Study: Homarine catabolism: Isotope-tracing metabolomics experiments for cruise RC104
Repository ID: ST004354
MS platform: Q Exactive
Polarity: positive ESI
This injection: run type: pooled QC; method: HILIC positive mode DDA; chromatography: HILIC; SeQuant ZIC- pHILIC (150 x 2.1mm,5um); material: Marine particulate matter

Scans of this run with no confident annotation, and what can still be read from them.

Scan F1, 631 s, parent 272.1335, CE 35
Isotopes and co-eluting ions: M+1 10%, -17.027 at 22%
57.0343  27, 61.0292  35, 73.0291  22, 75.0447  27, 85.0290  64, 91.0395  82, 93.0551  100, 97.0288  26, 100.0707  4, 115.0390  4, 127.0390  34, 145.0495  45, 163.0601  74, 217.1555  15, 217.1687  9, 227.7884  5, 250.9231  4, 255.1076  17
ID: Tentatively 2-(alpha-galactosyl)glycerol, OCC(CO)OC1OC(CO)C(O)C(O)C1O or a related isomer (C9H18O8, [M+NH4]+). Likely class: Glycerolipids. Confidence 0.62.
Chance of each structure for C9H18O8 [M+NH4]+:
- 2-(alpha-galactosyl)glycerol, OCC(CO)OC1OC(CO)C(O)C(O)C1O: 0.62
- OCC(O)COC1OC(CO)C(O)C(O)C1O: 0.19
- not listed: 0.19
Peak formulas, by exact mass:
- 57.0343 C3H5O+
- 61.0292 C2H5O2+
- 73.0291 C3H5O2+
- 75.0447 C3H7O2+
- 85.0290 C4H5O2+
- 91.0395 C3H7O3+
- 93.0551 C3H9O3+
- 97.0288 C5H5O2+
- 115.0390 C5H7O3+
- 127.0390 C6H7O3+
- 145.0495 C6H9O4+
- 163.0601 C6H11O5+
- 255.1076 C9H19O8+ loss of NH3

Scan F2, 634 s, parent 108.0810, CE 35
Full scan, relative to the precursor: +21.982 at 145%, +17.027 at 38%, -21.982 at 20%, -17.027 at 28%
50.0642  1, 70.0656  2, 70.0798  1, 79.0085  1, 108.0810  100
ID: Ion formula probably C7H10N+. A better scan would help confirm this.

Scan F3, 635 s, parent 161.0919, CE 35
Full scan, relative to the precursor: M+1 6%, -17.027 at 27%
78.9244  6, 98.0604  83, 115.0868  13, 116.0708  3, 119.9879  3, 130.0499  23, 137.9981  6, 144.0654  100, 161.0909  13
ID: Tentatively 5-amino-2-(methylamino)-5-oxopentanoic acid, CNC(CCC(N)=O)C(=O)O (C6H12N2O3, [M+H]+). Confidence 0.68.
Chance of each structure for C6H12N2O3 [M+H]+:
- 5-amino-2-(methylamino)-5-oxopentanoic acid, CNC(CCC(N)=O)C(=O)O: 0.68
- not listed: 0.32
Peak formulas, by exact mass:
- 98.0604 C5H8NO+ loss of CH5NO2
- 115.0868 C5H11N2O+ loss of CH2O2
- 130.0499 C5H8NO3+ loss of CH5N
- 144.0654 C6H10NO3+ loss of NH3
- 161.0909 precursor

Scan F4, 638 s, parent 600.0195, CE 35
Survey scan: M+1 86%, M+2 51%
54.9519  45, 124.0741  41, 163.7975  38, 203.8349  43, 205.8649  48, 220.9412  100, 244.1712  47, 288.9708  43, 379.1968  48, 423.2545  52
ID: Reads as inorganic or metal-containing ion. Confidence 0.65.

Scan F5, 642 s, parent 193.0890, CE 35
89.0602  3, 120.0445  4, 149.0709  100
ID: The ion is C8H17O3S+. A better scan would help confirm this. Much of the strong signal is not assigned to this ion.

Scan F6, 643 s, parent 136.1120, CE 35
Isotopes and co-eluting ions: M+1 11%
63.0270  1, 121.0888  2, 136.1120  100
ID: The ion is C9H14N+. A better scan would help confirm this. Confidence 0.98.
Peak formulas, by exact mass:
- 121.0888 C8H11N+•
- 136.1120 precursor

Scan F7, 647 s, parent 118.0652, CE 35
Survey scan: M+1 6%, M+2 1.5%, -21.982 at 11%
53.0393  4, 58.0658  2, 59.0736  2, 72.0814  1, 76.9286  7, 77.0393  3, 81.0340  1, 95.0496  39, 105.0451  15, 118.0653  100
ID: Ion formula probably C8H8N+.

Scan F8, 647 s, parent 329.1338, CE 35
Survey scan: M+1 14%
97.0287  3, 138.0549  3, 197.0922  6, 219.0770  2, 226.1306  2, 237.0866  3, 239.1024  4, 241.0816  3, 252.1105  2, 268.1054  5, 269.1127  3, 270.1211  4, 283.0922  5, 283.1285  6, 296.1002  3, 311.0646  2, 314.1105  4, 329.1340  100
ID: Tentatively CC=C(NC1=C(OC)C(=NCC(=O)O)CC(O)(CO)C1)C(=O)O (C14H20N2O7, [M+H]+). Likely class: Carboxylic acids and derivatives. Confidence 0.57.
Chance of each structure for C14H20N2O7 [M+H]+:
- CC=C(NC1=C(OC)C(=NCC(=O)O)CC(O)(CO)C1)C(=O)O: 0.57
- COC1=C(NCC(=O)O)CC(=CO)C=C1NC(C(=O)O)C(C)O: 0.09
- not listed: 0.34
Peak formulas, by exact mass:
- 97.0287 C5H5O2+
- 138.0549 C7H8NO2+
- 197.0922 C9H13N2O3+
- 219.0770 C11H11N2O3+
- 237.0866 C11H13N2O4+ loss of C3H8O3
- 239.1024 C11H15N2O4+ loss of C3H6O3
- 241.0816 C10H13N2O5+ loss of C4H8O2
- 252.1105 C12H16N2O4+•
- 268.1054 C12H16N2O5+•
- 270.1211 C12H18N2O5+•
- 283.0922 C12H15N2O6+ loss of C2H6O
- 283.1285 C13H19N2O5+ loss of CH2O2
- 296.1002 C13H16N2O6+•
- 314.1105 C13H18N2O7+•
- 329.1340 precursor

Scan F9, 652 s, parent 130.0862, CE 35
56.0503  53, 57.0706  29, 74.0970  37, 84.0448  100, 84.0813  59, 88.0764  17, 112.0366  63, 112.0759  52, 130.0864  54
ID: C6H12NO2+; most likely C6H11NO2 as [M+H]+. No structure assigned. Confidence 0.82. The spectrum may be mixed.
Peak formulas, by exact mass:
- 56.0503 C3H6N+ loss of C3H6O2
- 57.0706 C4H9+ loss of C2H3NO2
- 74.0970 C4H12N+ loss of C2O2
- 84.0448 C4H6NO+ loss of C2H6O
- 84.0813 C5H10N+ loss of CH2O2
- 88.0764 C4H10NO+ loss of C2H2O
- 112.0759 C6H10NO+ loss of H2O
- 130.0864 precursor

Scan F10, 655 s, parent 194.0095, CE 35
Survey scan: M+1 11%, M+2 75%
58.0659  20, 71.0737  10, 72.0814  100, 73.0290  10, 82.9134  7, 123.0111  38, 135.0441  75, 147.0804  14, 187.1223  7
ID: Unassigned.

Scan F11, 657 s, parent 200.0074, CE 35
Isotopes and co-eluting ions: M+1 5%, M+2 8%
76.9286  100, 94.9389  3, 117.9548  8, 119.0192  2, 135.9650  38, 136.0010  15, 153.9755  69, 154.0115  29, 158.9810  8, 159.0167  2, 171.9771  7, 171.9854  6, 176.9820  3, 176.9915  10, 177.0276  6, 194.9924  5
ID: Reads as inorganic or metal-containing ion. Confidence 0.80.

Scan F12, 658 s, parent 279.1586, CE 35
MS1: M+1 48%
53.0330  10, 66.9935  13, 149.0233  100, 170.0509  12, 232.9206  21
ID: Small ions: 149.0233 C8H5O3+.

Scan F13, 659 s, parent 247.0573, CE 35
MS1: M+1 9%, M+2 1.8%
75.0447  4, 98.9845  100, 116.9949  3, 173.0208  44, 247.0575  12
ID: Likely glycero-3-phospho-(1'-glycerol), O=P(O)(OCC(O)CO)OCC(O)CO (C6H15O8P, [M+H]+). Confidence 0.72.
Chance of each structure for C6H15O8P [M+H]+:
- glycero-3-phospho-(1'-glycerol), O=P(O)(OCC(O)CO)OCC(O)CO: 0.72
- O=P(O)(OCC(O)CO)OC(CO)CO: 0.04
- not listed: 0.24
Peak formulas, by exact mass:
- 98.9845 H4O4P+
- 173.0208 C3H10O6P+ loss of C3H6O2
- 247.0575 precursor

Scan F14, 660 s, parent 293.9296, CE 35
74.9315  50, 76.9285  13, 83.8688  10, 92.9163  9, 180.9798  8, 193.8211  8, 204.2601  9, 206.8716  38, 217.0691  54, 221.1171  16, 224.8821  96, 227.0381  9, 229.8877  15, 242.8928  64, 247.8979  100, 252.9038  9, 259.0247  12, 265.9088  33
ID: Reads as inorganic or metal-containing ion. Confidence 0.80.

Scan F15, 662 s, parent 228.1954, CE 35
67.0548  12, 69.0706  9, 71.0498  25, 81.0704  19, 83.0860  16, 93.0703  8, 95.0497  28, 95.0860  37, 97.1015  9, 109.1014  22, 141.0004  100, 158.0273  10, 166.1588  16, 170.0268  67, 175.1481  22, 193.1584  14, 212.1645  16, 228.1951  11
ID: C13H26NO2+; most likely C13H25NO2 as [M+H]+. No structure assigned. Confidence 0.71. The spectrum may be mixed.
Chance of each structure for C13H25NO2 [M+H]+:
- 13-aminotridec-8-enoic acid, NCCCCC=CCCCCCCC(=O)O: 0.33
- not listed: 0.67
Peak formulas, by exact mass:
- 67.0548 C5H7+
- 69.0706 C5H9+
- 71.0498 C4H7O+
- 81.0704 C6H9+
- 83.0860 C6H11+
- 93.0703 C7H9+
- 95.0497 C6H7O+
- 95.0860 C7H11+
- 97.1015 C7H13+
- 109.1014 C8H13+
- 166.1588 C11H20N+ loss of C2H6O2
- 175.1481 C13H19+ loss of 2 H2O + NH3
- 193.1584 C13H21O+ loss of H2O + NH3
- 212.1645 C12H22NO2+ loss of CH4
- 228.1951 precursor

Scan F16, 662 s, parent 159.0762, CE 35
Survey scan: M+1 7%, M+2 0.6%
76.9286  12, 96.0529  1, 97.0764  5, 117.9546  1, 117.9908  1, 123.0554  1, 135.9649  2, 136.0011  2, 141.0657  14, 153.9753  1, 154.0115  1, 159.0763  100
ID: Ion formula probably C6H11N2O3+. Confidence 0.51.
Chance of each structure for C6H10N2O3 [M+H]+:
- 5-hydroxyectoine, CC1=NC(C(=O)O)C(O)CN1: 0.18
- 3-hydroxy-5-imino-1-methylpyrrolidine-2-carboxylic acid, CN1C(=N)CC(O)C1C(=O)O: 0.12
- not listed: 0.70
Peak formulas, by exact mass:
- 97.0764 C5H9N2+ loss of CH2O3
- 123.0554 C6H7N2O+ loss of 2 H2O
- 141.0657 C6H9N2O2+ loss of H2O
- 159.0763 precursor

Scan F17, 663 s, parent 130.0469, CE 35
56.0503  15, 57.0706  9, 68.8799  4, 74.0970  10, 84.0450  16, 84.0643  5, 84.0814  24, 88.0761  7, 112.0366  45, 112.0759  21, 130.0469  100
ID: Neutral losses: H2O to 112.0366. The spectrum may be mixed.

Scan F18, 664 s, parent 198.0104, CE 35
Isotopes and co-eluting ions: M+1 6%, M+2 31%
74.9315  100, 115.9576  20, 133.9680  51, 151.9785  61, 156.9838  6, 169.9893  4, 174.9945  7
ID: Reads as inorganic or metal-containing ion. Confidence 0.80.

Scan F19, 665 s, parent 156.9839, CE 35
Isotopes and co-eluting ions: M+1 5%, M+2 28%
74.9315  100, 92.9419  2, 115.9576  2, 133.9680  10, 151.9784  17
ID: Reads as inorganic or metal-containing ion. Confidence 0.80.

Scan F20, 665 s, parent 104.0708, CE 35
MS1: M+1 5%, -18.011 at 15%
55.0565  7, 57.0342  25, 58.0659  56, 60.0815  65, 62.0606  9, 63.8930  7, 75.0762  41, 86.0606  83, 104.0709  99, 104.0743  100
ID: Likely 3-aminoisobutanoic acid, CC(CN)C(=O)O (C4H9NO2, [M+H]+). Confidence 0.71.
Chance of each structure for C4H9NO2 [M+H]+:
- 3-aminoisobutanoic acid, CC(CN)C(=O)O: 0.71
- not listed: 0.29
Peak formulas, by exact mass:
- 57.0342 C3H5O+ loss of CH5NO
- 58.0659 C3H8N+ loss of CH2O2
- 60.0815 C3H10N+ loss of CO2
- 62.0606 C2H8NO+ loss of C2H2O
- 86.0606 C4H8NO+ loss of H2O
- 104.0709 precursor

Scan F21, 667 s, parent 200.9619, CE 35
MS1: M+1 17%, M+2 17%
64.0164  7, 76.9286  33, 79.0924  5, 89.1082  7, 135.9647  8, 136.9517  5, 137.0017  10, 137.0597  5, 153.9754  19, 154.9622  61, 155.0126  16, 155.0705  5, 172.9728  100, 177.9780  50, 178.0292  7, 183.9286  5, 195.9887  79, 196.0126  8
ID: Reads as inorganic or metal-containing ion. Confidence 0.80.

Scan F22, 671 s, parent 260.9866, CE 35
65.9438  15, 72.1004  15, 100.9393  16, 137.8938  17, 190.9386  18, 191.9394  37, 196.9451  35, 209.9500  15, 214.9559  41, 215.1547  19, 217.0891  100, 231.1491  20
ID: Reads as inorganic or metal-containing ion. Confidence 0.65.

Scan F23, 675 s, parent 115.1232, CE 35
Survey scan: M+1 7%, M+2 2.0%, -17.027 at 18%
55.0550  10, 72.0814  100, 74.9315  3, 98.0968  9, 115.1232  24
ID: C6H15N2+; most likely C6H14N2 as [M+H]+. No structure assigned. Confidence 0.74.
Chance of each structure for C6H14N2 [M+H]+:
- 2,4,5-trimethylimidazolidine, CC1NC(C)C(C)N1: 0.05
- 2-methyl-1,3-diazepane, CC1NCCCCN1: 0.04
- N'-ethenylbutane-1,4-diamine, C=CNCCCCN: 0.04
- 2-(aziridin-1-yl)-2-methylpropan-1-amine, CC(C)(CN)N1CC1: 0.03
- not listed: 0.84
Peak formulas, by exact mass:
- 55.0550 C4H7+ loss of C2H8N2
- 72.0814 C4H10N+ loss of C2H5N
- 98.0968 C6H12N+ loss of NH3
- 115.1232 precursor

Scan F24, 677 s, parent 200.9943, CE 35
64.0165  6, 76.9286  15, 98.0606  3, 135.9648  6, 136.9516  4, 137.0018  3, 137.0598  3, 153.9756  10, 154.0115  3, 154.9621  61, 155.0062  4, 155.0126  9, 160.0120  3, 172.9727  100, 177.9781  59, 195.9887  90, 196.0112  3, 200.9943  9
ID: Reads as inorganic or metal-containing ion. Confidence 0.80. The spectrum may be mixed.

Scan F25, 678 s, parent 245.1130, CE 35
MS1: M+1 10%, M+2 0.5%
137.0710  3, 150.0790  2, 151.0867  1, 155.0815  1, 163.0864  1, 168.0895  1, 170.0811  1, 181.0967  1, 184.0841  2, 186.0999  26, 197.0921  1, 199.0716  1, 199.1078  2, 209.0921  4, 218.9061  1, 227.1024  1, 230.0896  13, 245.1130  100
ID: Likely Palythine, COC1=C(NCC(=O)O)CC(O)(CO)CC1=N (C10H16N2O5, [M+H]+). Confidence 0.79.
Chance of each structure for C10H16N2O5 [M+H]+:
- Palythine, COC1=C(NCC(=O)O)CC(O)(CO)CC1=N: 0.79
- not listed: 0.21
Peak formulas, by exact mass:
- 137.0710 C7H9N2O+
- 151.0867 C8H11N2O+ loss of C2H6O4
- 163.0864 C9H11N2O+ loss of CH6O4
- 197.0921 C9H13N2O3+ loss of CH4O2
- 199.1078 C9H15N2O3+ loss of CH2O2
- 209.0921 C10H13N2O3+ loss of 2 H2O
- 227.1024 C10H15N2O4+ loss of H2O
- 230.0896 C9H14N2O5+•
- 245.1130 precursor
